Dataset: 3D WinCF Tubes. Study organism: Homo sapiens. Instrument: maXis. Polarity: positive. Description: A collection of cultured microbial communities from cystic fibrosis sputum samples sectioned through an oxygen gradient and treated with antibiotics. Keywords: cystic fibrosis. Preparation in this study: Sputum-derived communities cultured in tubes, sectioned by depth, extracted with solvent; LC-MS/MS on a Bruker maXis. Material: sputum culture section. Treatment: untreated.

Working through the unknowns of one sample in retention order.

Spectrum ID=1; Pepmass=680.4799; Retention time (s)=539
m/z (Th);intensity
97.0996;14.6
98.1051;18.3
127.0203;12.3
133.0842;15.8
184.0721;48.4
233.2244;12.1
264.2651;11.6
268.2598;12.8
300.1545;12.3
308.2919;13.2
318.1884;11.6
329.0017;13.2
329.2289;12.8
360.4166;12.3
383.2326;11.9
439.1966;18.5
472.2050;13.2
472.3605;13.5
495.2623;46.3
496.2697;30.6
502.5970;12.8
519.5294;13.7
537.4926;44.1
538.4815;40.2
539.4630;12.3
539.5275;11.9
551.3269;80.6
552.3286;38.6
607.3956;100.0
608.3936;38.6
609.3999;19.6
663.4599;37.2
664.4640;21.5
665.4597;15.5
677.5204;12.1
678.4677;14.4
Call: Ion formula probably C42H67NO4P+. This scan alone may not settle the call.

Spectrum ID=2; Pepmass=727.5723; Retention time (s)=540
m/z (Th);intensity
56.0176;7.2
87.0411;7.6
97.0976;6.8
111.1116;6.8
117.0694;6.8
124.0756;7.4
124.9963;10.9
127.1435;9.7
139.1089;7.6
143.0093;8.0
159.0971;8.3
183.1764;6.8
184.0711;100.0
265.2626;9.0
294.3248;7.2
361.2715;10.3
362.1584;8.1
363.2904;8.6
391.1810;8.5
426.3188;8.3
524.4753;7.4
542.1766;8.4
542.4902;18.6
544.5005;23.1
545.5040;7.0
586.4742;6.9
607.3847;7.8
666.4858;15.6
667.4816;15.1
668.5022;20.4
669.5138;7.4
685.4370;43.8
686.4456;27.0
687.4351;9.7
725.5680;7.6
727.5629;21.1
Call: Probably SM 36:3;O2, C41H79N2O6P, as [M+H]+. Estimated probability 0.72.
Peaks:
  m/z 117.0694 C9H9+
  m/z 124.0756 C7H10NO+
  m/z 265.2626 C17H33N2+
  m/z 542.4902 C36H64NO2+ (C5H16NO4P lost)
  m/z 668.5022 C38H71NO6P+ (C3H9N lost)
  m/z 669.5138 C39H74O6P+ (C2H6N2 lost)

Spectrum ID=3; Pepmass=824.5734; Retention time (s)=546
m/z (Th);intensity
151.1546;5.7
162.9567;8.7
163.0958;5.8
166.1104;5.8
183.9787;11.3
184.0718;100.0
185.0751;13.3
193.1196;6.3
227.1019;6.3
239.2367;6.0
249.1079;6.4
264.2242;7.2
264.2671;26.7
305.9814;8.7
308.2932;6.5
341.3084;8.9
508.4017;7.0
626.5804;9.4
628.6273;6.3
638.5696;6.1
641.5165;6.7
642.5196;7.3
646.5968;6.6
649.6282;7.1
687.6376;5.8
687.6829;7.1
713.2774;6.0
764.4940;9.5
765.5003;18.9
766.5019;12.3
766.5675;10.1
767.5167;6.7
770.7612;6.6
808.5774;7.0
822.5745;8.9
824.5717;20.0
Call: Likely formula C46H82NO9P ([M+H]+, ion C46H83NO9P+). Class: Glycerophospholipids. This scan alone may not settle the call. Estimated probability 0.74.
Peaks:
  m/z 163.0958 C7H15O4+
  m/z 227.1019 C8H20O5P+
  m/z 239.2367 C16H31O+
  m/z 264.2671 C18H34N+
  m/z 308.2932 C20H38NO+
  m/z 638.5696 C39H76NO5+ (C7H7O4P lost)
  m/z 765.5003 C43H74O9P+ (C3H9N lost)
  m/z 766.5019 C42H73NO9P+ (C4H10 lost)
  m/z 766.5675 C44H81NO7P+ (C2H2O2 lost)
  m/z 767.5167 C43H76O9P+ (C3H7N lost)
  m/z 824.5717 precursor

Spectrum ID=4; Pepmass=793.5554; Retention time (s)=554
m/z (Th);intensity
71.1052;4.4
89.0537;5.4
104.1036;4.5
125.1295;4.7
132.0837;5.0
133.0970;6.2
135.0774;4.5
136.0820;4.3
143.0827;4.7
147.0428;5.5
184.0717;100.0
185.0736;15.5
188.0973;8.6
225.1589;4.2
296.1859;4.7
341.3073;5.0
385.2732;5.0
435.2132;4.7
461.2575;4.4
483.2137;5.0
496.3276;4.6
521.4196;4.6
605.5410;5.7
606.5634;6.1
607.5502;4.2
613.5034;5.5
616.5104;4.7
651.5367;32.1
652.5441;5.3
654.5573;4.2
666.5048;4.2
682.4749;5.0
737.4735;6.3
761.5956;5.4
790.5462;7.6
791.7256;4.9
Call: Ion formula probably C45H79NO8P+. The selected precursor is its M+1 isotope peak. Estimated probability 0.72.

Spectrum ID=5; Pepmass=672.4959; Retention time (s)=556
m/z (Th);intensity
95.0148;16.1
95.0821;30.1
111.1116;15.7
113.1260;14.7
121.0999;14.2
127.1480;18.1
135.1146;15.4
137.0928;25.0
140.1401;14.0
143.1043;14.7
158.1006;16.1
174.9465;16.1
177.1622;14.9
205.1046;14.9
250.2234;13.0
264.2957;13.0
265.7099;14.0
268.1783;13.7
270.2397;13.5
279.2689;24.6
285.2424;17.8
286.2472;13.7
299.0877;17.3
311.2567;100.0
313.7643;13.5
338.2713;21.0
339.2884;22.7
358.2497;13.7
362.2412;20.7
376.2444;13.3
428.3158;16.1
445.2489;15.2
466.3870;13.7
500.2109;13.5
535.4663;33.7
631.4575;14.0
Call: Ion formula probably C37H71NO7P+. Estimated probability 0.72.
Peaks:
  m/z 121.0999 C9H13+
  m/z 127.1480 C9H19+
  m/z 177.1622 C13H21+
  m/z 270.2397 C16H32NO2+
  m/z 279.2689 C19H35O+
  m/z 285.2424 C17H33O3+
  m/z 311.2567 C19H35O3+
  m/z 339.2884 C21H39O3+
  m/z 362.2412 C18H37NO4P+
  m/z 428.3158 C20H47NO6P+
  m/z 466.3870 C28H52NO4+

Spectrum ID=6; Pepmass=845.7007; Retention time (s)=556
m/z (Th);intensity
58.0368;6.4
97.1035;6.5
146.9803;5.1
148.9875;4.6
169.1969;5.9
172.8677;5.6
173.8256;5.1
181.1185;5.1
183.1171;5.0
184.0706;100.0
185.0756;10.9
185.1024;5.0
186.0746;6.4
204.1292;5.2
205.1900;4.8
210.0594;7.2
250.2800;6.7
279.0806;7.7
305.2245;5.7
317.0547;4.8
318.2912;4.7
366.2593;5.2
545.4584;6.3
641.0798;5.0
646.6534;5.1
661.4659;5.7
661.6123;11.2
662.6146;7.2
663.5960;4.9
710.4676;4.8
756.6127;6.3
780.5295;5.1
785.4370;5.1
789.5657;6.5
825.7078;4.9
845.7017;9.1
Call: Ion formula probably C48H96N2O7P+. The selected precursor is its M+2 isotope peak.

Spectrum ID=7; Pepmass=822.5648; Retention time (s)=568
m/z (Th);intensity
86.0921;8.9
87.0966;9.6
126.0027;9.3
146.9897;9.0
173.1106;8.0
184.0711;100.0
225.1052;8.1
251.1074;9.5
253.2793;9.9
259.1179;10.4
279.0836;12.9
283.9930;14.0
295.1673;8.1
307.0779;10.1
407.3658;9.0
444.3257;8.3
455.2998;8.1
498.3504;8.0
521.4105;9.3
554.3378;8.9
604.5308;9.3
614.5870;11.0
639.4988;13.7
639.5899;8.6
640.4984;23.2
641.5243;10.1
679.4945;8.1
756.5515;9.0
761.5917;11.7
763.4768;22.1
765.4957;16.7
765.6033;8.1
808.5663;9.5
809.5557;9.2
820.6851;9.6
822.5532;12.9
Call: Ion formula probably C46H81NO9P+. Estimated probability 0.57.
Peaks:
  m/z 126.0027 CH4NO6+
  m/z 251.1074 C17H15O2+
  m/z 259.1179 C12H19O6+
  m/z 283.9930 C10H7NO7P+
  m/z 521.4105 C32H58O3P+
  m/z 604.5308 C38H70NO4+
  m/z 614.5870 C41H76NO2+
  m/z 756.5515 C42H79NO8P+ (C4H2O lost)
  m/z 822.5532 precursor

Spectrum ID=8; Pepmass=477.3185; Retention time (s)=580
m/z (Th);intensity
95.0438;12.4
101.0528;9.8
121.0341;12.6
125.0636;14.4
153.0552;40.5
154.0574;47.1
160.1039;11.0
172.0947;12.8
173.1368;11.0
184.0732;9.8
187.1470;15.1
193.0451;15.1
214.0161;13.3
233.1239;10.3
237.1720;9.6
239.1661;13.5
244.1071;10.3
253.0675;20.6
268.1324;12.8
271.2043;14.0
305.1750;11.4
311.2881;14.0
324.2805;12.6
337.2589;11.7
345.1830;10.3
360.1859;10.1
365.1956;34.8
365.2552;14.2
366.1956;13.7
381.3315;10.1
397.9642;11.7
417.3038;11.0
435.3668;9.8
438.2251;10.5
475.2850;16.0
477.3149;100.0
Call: Ion formula probably C26H46NaO6+. This scan alone may not settle the call.

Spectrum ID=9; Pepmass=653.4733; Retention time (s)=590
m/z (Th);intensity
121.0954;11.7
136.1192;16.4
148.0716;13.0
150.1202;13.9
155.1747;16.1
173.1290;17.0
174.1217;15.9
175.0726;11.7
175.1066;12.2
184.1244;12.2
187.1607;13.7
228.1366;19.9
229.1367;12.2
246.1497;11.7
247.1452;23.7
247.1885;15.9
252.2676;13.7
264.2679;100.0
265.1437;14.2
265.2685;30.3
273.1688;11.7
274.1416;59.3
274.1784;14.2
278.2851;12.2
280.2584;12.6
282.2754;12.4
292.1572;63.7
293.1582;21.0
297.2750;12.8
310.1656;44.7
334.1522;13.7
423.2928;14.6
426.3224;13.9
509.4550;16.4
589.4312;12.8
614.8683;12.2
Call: Ion formula probably C36H65N2O8+. This scan alone may not settle the call. Estimated probability 0.69.
Peaks:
  m/z 121.0954 C4H13N2O2+
  m/z 173.1290 C8H17N2O2+
  m/z 175.1066 C7H15N2O3+
  m/z 228.1366 C15H18NO+
  m/z 246.1497 C15H20NO2+
  m/z 247.1885 C13H27O4+
  m/z 252.2676 C17H34N+
  m/z 264.2679 C18H34N+
  m/z 265.1437 C15H21O4+
  m/z 273.1688 C14H25O5+
  m/z 274.1416 C16H20NO3+
  m/z 274.1784 C17H24NO2+
  m/z 278.2851 C19H36N+
  m/z 310.1656 C16H24NO5+
  m/z 423.2928 C21H43O8+
  m/z 426.3224 C24H44NO5+
  m/z 509.4550 C32H61O4+ (C4H4N2O4 lost)

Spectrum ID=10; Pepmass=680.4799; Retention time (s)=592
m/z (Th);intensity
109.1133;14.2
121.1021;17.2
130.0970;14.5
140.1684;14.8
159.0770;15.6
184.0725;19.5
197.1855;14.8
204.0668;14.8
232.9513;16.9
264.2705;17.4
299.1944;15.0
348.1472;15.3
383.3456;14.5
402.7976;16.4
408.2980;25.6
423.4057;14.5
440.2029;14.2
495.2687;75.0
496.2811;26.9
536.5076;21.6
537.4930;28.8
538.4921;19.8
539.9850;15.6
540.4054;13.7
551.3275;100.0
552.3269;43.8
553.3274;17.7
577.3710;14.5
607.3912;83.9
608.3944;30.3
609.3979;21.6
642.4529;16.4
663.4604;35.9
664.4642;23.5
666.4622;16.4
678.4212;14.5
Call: Ion formula probably C42H67NO4P+. This scan alone may not settle the call.

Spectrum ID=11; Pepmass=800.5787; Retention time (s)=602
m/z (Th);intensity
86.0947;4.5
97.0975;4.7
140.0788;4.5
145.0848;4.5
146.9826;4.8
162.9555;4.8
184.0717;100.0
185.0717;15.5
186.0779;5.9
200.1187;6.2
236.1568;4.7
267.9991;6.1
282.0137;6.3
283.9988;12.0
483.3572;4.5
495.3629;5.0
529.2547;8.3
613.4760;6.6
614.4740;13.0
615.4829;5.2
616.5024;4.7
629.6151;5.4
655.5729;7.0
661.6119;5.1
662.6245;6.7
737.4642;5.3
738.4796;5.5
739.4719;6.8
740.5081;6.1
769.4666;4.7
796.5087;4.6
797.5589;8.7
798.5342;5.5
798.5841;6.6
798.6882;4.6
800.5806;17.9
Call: Likely formula C44H82NO9P ([M+H]+, ion C44H83NO9P+). Class: Glycerophospholipids. Estimated probability 0.78.
Peaks:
  m/z 145.0848 C7H13O3+
  m/z 146.9826 C4H4O4P+
  m/z 267.9991 C10H7NO6P+
  m/z 282.0137 C11H9NO6P+
  m/z 483.3572 C28H52O4P+
  m/z 495.3629 C29H51O6+
  m/z 613.4760 C32H70O8P+ (C12H13NO lost)
  m/z 614.4740 C31H69NO8P+ (C13H14O lost)
  m/z 661.6119 C43H81O4+ (CH2NO5P lost)
  m/z 800.5806 precursor

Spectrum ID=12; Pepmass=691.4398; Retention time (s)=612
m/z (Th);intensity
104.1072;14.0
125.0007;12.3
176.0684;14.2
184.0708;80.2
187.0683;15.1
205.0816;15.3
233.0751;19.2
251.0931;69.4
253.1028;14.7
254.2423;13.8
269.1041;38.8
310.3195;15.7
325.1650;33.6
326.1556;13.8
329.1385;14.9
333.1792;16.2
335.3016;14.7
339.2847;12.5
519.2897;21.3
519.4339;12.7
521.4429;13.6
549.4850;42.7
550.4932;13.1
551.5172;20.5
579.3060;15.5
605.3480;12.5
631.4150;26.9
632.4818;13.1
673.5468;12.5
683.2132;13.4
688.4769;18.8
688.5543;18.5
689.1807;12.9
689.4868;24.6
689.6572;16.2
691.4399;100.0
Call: Precursor loses C2H4O2 to 631.4150. By mass alone: 104.1072 C5H14NO+. Often a marker: 104.1072 (choline); isomers are possible.

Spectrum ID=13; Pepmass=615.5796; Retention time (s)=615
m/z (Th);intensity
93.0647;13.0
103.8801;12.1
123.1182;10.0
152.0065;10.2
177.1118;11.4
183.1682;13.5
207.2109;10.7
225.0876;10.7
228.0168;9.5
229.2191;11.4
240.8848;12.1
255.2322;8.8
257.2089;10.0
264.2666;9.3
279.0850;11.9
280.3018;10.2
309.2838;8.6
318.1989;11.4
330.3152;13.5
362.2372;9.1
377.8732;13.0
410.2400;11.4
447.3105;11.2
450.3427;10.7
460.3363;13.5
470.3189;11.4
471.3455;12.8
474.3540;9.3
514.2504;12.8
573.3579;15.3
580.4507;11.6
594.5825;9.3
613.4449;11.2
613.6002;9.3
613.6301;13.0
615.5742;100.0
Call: Ion formula probably C38H76N2NaO2+. This ion alone may not settle the call. Much of the strong signal is not assigned to this ion.

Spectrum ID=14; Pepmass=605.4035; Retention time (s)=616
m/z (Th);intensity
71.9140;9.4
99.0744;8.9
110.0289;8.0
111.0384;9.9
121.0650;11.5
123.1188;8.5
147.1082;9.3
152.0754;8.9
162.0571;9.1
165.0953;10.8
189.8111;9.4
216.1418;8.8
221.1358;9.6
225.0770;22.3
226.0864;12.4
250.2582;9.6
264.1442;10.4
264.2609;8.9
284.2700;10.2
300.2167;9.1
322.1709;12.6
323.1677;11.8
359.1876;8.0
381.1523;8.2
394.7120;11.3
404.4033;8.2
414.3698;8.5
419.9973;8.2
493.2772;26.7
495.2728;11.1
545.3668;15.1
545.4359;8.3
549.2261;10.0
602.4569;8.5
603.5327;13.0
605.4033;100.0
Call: Ion formula probably C33H58NaO8+. This scan alone may not settle the call.

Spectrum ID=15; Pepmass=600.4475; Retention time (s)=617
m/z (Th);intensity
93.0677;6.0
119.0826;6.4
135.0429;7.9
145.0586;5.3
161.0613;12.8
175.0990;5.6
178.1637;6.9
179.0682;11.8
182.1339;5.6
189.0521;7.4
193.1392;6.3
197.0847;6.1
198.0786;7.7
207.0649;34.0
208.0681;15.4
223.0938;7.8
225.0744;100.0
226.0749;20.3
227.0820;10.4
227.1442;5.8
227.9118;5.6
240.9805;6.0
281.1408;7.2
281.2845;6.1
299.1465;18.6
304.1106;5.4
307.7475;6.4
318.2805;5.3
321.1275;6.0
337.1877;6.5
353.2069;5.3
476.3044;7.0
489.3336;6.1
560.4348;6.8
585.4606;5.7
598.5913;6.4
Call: Likely formula C33H58O8 ([M+NH4]+, ion C33H62NO8+). This scan alone may not settle the call. Estimated probability 0.77.
Peaks:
  m/z 135.0429 C8H7O2+
  m/z 179.0682 C10H11O3+
  m/z 207.0649 C11H11O4+
  m/z 223.0938 C12H15O4+
  m/z 225.0744 C11H13O5+
  m/z 227.1442 C16H19O+
  m/z 281.2845 C19H37O+
  m/z 299.1465 C15H23O6+
  m/z 318.2805 C21H36NO+

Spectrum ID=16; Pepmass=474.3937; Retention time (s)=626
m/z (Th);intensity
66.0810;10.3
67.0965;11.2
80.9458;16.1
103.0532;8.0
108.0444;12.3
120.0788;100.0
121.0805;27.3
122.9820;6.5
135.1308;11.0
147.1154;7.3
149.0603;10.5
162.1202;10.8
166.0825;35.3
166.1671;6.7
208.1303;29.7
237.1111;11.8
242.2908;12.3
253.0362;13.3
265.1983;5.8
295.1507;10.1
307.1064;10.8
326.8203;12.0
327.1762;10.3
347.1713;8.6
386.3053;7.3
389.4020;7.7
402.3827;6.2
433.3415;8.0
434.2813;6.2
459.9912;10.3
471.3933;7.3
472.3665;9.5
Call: Likely formula C30H51NO3 ([M+H]+, ion C30H52NO3+). Much of the strong signal is not assigned to this ion.
